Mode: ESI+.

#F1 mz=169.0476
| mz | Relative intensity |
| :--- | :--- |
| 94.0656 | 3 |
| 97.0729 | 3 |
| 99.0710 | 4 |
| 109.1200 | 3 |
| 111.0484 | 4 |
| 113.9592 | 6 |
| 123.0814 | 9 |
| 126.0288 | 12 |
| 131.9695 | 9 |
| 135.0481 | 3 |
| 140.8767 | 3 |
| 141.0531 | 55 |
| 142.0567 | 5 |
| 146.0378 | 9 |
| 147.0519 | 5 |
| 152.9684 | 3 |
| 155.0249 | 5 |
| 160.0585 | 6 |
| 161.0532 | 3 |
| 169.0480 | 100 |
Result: Tentatively 2,6-Dimethoxyquinone, COC1=CC(=O)C=C(OC)C1=O (C8H8O4, [M+H]+). This scan alone may not settle the call. Estimated probability 0.60. RT 2.1 min.
Assigned peaks: 169.0480 precursor | 141.0531 C7H9O3+
Possible structures for C8H8O4 [M+H]+ (probability): 60% 2,6-Dimethoxyquinone, COC1=CC(=O)C=C(OC)C1=O | 7% 2,5-Dimethoxy-1,4-benzoquinone, COC1=CC(=O)C(OC)=CC1=O | 3% 3,5-dimethoxycyclohexa-3,5-diene-1,2-dione, COC1=CC(=O)C(=O)C(OC)=C1 | 3% 4,5-dimethoxycyclohexa-3,5-diene-1,2-dione, COC1=CC(=O)C(=O)C=C1OC | 27% not listed

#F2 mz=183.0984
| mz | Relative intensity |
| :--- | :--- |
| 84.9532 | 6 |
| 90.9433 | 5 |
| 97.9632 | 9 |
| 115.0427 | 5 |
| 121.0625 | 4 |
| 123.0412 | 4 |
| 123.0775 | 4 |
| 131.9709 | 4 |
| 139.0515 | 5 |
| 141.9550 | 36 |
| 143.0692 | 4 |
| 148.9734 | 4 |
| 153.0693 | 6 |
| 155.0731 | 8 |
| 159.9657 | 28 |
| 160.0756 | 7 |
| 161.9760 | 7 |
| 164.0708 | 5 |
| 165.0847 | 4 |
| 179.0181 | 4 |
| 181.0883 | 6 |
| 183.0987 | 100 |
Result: Likely inorganic or metal-containing ion. This scan alone may not settle the call. Estimated probability 0.78. RT 1.4 min.

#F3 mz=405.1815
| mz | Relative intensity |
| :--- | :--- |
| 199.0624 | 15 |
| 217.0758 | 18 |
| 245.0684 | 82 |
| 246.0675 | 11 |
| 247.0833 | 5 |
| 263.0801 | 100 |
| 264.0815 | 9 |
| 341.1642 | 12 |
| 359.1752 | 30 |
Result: Tentative composition C24H25N2O4+. This scan alone may not settle the call. Estimated probability 0.76. RT 1.5 min.
Assigned peaks: 359.1752 C23H23N2O2+ | 341.1642 C23H21N2O+ | 263.0801 C16H11N2O2+ | 245.0684 C16H9N2O+ | 217.0758 C15H9N2+

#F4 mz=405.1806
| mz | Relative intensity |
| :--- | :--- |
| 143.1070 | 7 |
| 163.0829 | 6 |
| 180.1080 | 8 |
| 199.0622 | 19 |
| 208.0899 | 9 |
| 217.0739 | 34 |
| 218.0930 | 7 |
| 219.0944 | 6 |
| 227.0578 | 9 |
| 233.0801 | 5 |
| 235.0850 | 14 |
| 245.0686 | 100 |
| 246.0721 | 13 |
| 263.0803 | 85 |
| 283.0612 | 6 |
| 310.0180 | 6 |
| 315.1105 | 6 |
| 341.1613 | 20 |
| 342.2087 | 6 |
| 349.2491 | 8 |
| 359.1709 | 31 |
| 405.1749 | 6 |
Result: Tentative composition C24H25N2O4+. This scan alone may not settle the call. Estimated probability 0.77. RT 1.5 min.
Assigned peaks: 405.1749 precursor | 359.1709 C23H23N2O2+ | 341.1613 C23H21N2O+ | 315.1105 C20H15N2O2+ | 263.0803 C16H11N2O2+ | 245.0686 C16H9N2O+ | 235.0850 C15H11N2O+ | 233.0801 C13H13O4+ | 217.0739 C15H9N2+ | 143.1070 C8H15O2+

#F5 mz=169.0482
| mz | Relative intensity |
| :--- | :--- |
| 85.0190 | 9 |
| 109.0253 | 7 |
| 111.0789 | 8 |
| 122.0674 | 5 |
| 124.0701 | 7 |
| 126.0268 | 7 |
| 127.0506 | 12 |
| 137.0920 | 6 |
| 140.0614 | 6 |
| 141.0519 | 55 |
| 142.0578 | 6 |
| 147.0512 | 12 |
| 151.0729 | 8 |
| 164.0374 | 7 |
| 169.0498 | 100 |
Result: Ion formula C8H9O4+; adduct and structure open. This scan alone may not settle the call. RT 2.0 min.

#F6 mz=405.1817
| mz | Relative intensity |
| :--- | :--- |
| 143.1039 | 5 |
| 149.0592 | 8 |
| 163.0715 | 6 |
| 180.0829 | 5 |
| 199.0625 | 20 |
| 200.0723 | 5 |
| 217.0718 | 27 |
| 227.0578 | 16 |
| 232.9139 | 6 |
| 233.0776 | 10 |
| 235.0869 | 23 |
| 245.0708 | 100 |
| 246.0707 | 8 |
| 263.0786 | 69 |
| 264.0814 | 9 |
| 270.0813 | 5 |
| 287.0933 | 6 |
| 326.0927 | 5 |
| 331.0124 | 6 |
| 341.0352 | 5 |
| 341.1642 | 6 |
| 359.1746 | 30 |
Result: Tentative composition C24H25N2O4+. This scan alone may not settle the call. Estimated probability 0.77. RT 1.5 min.
Assigned peaks: 359.1746 C23H23N2O2+ | 341.1642 C23H21N2O+ | 263.0786 C16H11N2O2+ | 245.0708 C16H9N2O+ | 235.0869 C15H11N2O+ | 233.0776 C13H13O4+ | 163.0715 C5H11N2O4+ | 149.0592 C9H9O2+

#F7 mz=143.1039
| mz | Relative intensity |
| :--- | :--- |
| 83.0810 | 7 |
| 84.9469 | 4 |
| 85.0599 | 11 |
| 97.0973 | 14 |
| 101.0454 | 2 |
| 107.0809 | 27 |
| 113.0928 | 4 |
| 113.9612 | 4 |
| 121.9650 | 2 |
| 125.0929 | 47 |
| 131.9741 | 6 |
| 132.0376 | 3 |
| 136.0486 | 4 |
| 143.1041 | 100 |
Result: Tentative composition C6H16NaO2+. This ion alone may not settle the call. RT 1.4 min.

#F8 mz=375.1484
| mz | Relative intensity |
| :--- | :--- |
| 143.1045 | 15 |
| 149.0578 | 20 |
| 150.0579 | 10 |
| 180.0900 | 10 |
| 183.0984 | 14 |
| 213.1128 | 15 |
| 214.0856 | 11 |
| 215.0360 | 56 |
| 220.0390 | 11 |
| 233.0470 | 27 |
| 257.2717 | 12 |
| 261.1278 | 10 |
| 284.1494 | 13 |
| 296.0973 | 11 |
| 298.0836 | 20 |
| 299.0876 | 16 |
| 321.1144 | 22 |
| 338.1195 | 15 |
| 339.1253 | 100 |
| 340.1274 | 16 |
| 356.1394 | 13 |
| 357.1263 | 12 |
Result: Neutral losses: 2 H2O to 339.1253, 3 H2O to 321.1144. RT 1.5 min.

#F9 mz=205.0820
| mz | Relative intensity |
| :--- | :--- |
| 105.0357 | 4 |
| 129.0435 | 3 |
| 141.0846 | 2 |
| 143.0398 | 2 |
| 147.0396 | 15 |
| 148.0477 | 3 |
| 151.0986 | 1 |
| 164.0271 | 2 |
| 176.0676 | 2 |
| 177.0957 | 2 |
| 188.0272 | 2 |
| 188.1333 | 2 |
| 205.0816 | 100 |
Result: Tentative composition C10H14NaO3+. This scan alone may not settle the call. RT 2.0 min.

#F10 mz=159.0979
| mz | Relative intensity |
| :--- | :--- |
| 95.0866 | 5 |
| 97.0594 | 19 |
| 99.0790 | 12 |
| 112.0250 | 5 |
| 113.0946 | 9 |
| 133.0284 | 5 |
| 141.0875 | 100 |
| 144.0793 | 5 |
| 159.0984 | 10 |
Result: Neutral losses: H2O to 141.0875. Small ions: 95.0866 C7H11+. RT 1.8 min.

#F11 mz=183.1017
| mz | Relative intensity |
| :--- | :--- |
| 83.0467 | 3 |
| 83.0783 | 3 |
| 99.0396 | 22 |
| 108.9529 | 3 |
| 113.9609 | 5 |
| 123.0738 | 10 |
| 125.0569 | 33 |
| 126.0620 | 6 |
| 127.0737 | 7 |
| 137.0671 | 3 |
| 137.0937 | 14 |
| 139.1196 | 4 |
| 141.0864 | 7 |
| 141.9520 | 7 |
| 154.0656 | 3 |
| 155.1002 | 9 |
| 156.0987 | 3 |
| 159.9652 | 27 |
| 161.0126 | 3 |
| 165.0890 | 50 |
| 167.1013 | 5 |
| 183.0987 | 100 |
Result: C10H15O3+; most likely C10H14O3 as [M+H]+. No structure assigned. RT 2.1 min.

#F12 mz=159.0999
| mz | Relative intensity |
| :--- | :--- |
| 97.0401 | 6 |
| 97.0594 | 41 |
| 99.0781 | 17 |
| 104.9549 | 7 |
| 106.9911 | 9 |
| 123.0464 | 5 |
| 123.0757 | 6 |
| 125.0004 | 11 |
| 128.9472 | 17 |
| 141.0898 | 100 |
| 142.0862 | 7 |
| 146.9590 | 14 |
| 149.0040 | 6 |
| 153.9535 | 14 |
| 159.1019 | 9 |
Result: Ion formula C8H15O3+; adduct and structure open. This scan alone may not settle the call. Some main peaks are unassigned, so the spectrum may be mixed. RT 1.7 min.

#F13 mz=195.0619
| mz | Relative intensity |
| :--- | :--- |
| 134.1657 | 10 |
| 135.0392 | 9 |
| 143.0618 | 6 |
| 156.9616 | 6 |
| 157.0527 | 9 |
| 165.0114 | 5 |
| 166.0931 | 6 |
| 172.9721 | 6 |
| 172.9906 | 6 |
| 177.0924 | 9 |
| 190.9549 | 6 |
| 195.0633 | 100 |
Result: Tentative composition C8H12NaO4+. This scan alone may not settle the call. RT 1.9 min.

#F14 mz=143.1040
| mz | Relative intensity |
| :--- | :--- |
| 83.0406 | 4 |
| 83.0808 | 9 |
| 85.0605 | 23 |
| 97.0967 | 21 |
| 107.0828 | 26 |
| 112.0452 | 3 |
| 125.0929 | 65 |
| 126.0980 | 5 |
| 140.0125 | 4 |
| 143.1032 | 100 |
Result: Tentative composition C6H16NaO2+. This ion alone may not settle the call. Estimated probability 0.84. RT 1.4 min.
Assigned peaks: 143.1032 precursor | 125.0929 C6H14NaO+

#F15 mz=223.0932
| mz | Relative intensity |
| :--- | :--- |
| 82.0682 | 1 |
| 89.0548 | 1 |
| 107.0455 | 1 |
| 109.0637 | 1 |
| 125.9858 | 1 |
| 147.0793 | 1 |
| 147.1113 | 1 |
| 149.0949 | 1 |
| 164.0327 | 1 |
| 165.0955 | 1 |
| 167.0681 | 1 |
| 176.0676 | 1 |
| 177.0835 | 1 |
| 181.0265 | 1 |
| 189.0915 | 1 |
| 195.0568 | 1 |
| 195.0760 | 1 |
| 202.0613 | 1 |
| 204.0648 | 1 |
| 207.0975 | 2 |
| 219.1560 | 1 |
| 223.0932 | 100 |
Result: Tentative composition C10H16NaO4+. This scan alone may not settle the call. RT 2.1 min.

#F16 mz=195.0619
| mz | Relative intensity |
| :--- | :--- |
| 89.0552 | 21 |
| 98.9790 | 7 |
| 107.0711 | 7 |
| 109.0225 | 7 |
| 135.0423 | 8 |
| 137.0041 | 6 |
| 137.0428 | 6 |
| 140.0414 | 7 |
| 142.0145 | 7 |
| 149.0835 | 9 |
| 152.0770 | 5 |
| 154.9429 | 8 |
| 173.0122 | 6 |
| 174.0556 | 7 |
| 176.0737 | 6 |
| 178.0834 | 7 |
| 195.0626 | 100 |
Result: Tentative composition C8H12NaO4+. This scan alone may not settle the call. RT 1.9 min.

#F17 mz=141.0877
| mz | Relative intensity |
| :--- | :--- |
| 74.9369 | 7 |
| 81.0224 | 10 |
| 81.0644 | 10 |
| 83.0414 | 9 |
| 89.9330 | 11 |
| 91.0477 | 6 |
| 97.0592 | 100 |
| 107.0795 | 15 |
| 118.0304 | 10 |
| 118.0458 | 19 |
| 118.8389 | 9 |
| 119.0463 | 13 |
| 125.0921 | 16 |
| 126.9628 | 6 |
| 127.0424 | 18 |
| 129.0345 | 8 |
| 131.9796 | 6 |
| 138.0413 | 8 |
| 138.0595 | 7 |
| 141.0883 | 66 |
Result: Tentative composition C6H14NaO2+. This scan alone may not settle the call. Some main peaks are unassigned, so the spectrum may be mixed. RT 1.7 min.

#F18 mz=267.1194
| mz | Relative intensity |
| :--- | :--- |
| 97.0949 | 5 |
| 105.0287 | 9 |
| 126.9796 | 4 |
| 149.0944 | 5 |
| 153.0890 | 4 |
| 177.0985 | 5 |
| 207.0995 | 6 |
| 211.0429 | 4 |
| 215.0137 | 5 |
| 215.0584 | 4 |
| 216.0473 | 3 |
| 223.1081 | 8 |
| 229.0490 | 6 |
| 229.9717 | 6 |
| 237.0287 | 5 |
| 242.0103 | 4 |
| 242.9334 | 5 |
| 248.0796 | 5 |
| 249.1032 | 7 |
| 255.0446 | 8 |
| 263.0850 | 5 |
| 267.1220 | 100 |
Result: Tentative composition C12H20NaO5+. The call may need more than this one scan. RT 2.0 min.

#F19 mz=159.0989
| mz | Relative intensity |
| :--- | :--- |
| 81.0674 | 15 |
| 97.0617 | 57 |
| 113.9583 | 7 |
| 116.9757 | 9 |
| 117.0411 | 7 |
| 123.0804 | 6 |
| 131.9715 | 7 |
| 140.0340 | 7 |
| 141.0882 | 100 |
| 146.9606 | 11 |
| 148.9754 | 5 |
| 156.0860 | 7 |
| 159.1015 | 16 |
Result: Tentative composition C6H16NaO3+. This ion alone may not settle the call. Estimated probability 0.67. RT 1.7 min.
Assigned peaks: 141.0882 C6H14NaO2+ | 97.0617 C4H10NaO+

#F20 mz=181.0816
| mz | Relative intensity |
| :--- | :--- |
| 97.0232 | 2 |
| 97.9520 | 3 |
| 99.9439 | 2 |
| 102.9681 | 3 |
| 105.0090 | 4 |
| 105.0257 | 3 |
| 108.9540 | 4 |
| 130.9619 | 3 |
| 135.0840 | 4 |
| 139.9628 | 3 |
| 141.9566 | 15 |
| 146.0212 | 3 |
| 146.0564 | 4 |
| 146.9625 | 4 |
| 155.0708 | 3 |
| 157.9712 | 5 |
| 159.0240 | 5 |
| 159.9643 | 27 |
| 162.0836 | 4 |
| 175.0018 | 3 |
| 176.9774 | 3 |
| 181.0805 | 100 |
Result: Likely inorganic or metal-containing ion. This scan alone may not settle the call. Estimated probability 0.67. RT 1.7 min.

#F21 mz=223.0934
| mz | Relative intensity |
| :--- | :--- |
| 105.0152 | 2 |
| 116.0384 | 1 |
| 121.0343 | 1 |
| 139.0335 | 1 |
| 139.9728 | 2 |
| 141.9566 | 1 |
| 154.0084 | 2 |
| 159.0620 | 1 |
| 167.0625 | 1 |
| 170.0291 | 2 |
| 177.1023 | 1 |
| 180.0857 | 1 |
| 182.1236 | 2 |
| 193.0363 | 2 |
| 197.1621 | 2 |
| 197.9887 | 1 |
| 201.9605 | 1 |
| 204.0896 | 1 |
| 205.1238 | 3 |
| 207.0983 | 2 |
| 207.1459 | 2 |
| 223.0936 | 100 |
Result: Ion formula C10H16NaO4+; adduct and structure open. This scan alone may not settle the call. RT 2.1 min.

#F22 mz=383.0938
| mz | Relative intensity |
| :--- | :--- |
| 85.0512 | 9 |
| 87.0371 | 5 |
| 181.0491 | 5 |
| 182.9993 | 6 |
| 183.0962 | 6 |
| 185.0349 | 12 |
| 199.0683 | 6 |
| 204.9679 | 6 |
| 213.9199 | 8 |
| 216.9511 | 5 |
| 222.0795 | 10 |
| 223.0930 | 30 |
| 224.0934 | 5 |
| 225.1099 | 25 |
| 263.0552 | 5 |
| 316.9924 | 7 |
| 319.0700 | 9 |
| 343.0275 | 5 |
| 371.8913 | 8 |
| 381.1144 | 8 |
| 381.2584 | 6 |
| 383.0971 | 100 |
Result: Tentative composition C15H20NaO10+. This scan alone may not settle the call. RT 1.7 min.

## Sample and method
Sample origin: Homo sapiens
Mass spectrometer: maXis
Clinical group: healthy
Material: skin
Data set: DrugMetabolism
Tags: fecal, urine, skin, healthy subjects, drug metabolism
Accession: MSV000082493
